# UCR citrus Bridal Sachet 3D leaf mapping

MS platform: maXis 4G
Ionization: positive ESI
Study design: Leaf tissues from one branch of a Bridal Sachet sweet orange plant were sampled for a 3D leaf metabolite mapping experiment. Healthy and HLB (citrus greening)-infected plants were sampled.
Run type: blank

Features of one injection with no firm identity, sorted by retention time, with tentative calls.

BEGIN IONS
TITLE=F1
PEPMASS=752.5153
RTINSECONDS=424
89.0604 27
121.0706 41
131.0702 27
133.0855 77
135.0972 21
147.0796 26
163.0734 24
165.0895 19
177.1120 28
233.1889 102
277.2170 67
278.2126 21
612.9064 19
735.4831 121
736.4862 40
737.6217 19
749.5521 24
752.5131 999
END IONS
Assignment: Best ion formula, uncertain: C38H74NO13+. Estimated probability 0.59.
Chance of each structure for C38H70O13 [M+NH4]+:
- CC(C)(C)CC(C)(C)c1ccc(OCCOCCOCCOCCOCCOCCOCCOCCOCCOCCOCCOCCO)cc1: 14%
- CCCCCCCCc1ccc(OCCOCCOCCOCCOCCOCCOCCOCCOCCOCCOCCOCCO)cc1: 12%
- other: 74%
Annotated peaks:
- 89.0604: C4H9O2+
- 131.0702: C6H11O3+
- 147.0796: C10H11O+
- 163.0734: C10H11O2+
- 277.2170: C18H29O2+
- 278.2126: C17H28NO2+
- 735.4831: C38H71O13+ loss of NH3
- 752.5131: C38H74NO13+ precursor

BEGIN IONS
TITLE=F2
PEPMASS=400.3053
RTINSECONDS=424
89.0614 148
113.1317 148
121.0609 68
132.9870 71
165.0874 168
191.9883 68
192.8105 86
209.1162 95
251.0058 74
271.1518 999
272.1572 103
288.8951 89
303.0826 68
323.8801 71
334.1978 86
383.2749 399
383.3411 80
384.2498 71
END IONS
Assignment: Best ion formula, uncertain: C22H42NO5+. Estimated probability 0.86.
Annotated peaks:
- 113.1317: C8H17+
- 209.1162: C12H17O3+ loss of C10H25NO2
- 271.1518: C14H23O5+ loss of C8H19N
- 383.2749: C22H39O5+ loss of NH3

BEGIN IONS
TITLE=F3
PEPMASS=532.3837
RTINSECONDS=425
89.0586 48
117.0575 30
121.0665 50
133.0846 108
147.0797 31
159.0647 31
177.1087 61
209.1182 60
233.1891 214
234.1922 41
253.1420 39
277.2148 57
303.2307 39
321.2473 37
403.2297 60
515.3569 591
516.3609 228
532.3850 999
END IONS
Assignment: Likely CC(C)(C)CC(C)(C)c1ccc(OCCOCCOCCOCCOCCOCCOCCO)cc1 (C28H50O8, [M+NH4]+). Likely class: Benzene and substituted derivatives. Estimated probability 0.73.
Chance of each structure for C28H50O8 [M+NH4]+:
- CC(C)(C)CC(C)(C)c1ccc(OCCOCCOCCOCCOCCOCCOCCO)cc1: 73%
- CCCCCC(C)(C)c1ccc(OCCOCCOCCOCCOCCOCCOCCO)cc1: 4%
- other: 23%
Annotated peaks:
- 147.0797: C10H11O+
- 159.0647: C7H11O4+
- 209.1182: C12H17O3+
- 253.1420: C14H21O4+
- 277.2148: C18H29O2+ (piece *CCOCCOc1ccc(C(C)(C)CC(C)(C)C)cc1)
- 403.2297: C20H35O8+ (piece *c1ccc(OCCOCCOCCOCCOCCOCCOCCO)cc1)
- 515.3569: C28H51O8+ loss of NH3
- 532.3850: C28H54NO8+ precursor

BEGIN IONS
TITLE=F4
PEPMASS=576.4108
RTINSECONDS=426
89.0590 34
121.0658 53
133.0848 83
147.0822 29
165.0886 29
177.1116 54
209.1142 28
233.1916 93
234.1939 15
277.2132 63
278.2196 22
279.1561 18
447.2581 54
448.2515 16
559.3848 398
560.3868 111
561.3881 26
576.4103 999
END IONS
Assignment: Likely Anapoe-X-114, CC(C)(C)CC(C)(C)c1ccc(OCCOCCOCCOCCOCCOCCOCCOCCO)cc1 (C30H54O9, [M+NH4]+). Likely class: Benzene and substituted derivatives. Estimated probability 0.74.
Chance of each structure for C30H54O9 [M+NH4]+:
- Anapoe-X-114, CC(C)(C)CC(C)(C)c1ccc(OCCOCCOCCOCCOCCOCCOCCOCCO)cc1: 74%
- CCCCCCCCc1ccc(OCCOCCOCCOCCOCCOCCOCCOCCO)cc1: 4%
- other: 22%
Annotated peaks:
- 89.0590: C4H9O2+ (piece *CCOCCO)
- 277.2132: C18H29O2+ (piece *CCOCCOc1ccc(C(C)(C)CC(C)(C)C)cc1)
- 279.1561: C16H23O4+
- 447.2581: C22H39O9+ (piece *c1ccc(OCCOCCOCCOCCOCCOCCOCCOCCO)cc1)
- 559.3848: C30H55O9+ loss of NH3
- 576.4103: C30H58NO9+ precursor

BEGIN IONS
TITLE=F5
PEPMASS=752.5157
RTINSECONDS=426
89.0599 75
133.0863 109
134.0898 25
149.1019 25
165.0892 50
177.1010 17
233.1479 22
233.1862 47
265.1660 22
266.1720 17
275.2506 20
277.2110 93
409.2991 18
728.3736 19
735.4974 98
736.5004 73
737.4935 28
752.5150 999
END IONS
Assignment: Best ion formula, uncertain: C38H74NO13+. This scan alone may not settle the call.

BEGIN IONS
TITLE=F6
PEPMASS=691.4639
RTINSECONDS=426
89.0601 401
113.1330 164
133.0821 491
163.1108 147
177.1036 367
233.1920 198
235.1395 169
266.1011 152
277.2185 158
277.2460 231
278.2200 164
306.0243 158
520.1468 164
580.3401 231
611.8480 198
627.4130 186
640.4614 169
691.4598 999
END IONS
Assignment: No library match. Formula: undetermined. By mass alone: 113.1330 C8H17+, 89.0601 C4H9O2+. Commonly read as 89.0601 (polyethylene glycol unit), though other structures fit.

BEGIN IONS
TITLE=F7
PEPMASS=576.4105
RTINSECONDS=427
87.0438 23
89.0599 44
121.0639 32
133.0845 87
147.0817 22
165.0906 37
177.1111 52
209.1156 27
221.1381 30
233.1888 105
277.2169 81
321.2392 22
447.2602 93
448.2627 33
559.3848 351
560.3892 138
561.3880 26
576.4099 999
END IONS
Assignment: Likely Anapoe-X-114, CC(C)(C)CC(C)(C)c1ccc(OCCOCCOCCOCCOCCOCCOCCOCCO)cc1 (C30H54O9, [M+NH4]+). Likely class: Benzene and substituted derivatives. Estimated probability 0.73.
Chance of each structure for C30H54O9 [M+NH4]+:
- Anapoe-X-114, CC(C)(C)CC(C)(C)c1ccc(OCCOCCOCCOCCOCCOCCOCCOCCO)cc1: 73%
- CCCCCCCCc1ccc(OCCOCCOCCOCCOCCOCCOCCOCCO)cc1: 4%
- other: 23%
Annotated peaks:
- 87.0438: C4H7O2+
- 89.0599: C4H9O2+ (piece *CCOCCO)
- 209.1156: C12H17O3+
- 221.1381: C10H21O5+ (piece *CCOCCOCCOCCOCCO)
- 277.2169: C18H29O2+ (piece *CCOCCOc1ccc(C(C)(C)CC(C)(C)C)cc1)
- 447.2602: C22H39O9+ (piece *c1ccc(OCCOCCOCCOCCOCCOCCOCCOCCO)cc1)
- 559.3848: C30H55O9+ loss of NH3
- 576.4099: C30H58NO9+ precursor

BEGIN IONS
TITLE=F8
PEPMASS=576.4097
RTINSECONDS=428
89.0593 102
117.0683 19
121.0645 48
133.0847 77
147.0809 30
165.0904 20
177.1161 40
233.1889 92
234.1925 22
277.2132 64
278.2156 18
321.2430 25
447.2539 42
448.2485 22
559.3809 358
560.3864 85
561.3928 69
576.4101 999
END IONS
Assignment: Likely Anapoe-X-114, CC(C)(C)CC(C)(C)c1ccc(OCCOCCOCCOCCOCCOCCOCCOCCO)cc1 (C30H54O9, [M+NH4]+). Likely class: Benzene and substituted derivatives. Estimated probability 0.73.
Chance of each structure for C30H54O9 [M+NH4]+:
- Anapoe-X-114, CC(C)(C)CC(C)(C)c1ccc(OCCOCCOCCOCCOCCOCCOCCOCCO)cc1: 73%
- CCCCCCCCc1ccc(OCCOCCOCCOCCOCCOCCOCCOCCO)cc1: 4%
- other: 23%
Annotated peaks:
- 89.0593: C4H9O2+ (piece *CCOCCO)
- 117.0683: C9H9+
- 147.0809: C10H11O+
- 277.2132: C18H29O2+ (piece *CCOCCOc1ccc(C(C)(C)CC(C)(C)C)cc1)
- 447.2539: C22H39O9+ (piece *c1ccc(OCCOCCOCCOCCOCCOCCOCCOCCO)cc1)
- 448.2485: C21H38NO9+ loss of C9H20
- 559.3809: C30H55O9+ loss of NH3
- 576.4101: C30H58NO9+ precursor
